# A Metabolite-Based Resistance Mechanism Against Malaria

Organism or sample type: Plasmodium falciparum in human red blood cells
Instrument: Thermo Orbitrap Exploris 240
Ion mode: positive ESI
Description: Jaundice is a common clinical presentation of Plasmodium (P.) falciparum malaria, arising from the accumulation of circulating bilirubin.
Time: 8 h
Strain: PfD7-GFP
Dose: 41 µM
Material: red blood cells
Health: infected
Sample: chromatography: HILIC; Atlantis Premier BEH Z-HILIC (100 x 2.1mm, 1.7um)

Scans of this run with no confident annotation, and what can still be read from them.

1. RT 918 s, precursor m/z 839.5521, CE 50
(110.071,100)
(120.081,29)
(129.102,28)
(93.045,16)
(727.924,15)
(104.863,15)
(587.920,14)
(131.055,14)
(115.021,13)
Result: Small ions: 129.102 C6H13N2O+, 120.081 C8H10N+, 110.071 C5H8N3+, 93.045 C5H5N2+. Often a marker: 120.081 (phenylalanine immonium), 110.071 (histidine immonium); isomers are possible. The spectrum may be mixed.

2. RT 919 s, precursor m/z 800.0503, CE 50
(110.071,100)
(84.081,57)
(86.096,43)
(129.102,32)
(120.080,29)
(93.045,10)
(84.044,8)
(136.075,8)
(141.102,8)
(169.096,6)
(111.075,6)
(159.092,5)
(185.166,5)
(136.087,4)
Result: Small ions: 141.102 C7H13N2O+, 136.075 C8H10NO+, 129.102 C6H13N2O+, 120.080 C8H10N+, 110.071 C5H8N3+, 93.045 C5H5N2+, 86.096 C5H12N+, 84.081 C5H10N+, 84.044 C4H6NO+. Often a marker: 120.080 (phenylalanine immonium), 110.071 (histidine immonium), 86.096 (leucine or isoleucine immonium); isomers are possible. The spectrum may be mixed.

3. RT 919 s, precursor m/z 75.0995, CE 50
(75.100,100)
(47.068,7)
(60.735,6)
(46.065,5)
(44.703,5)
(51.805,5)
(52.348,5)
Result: Composition C4H12N+; not identified further. What was isolated is the M+1 isotope of that ion.
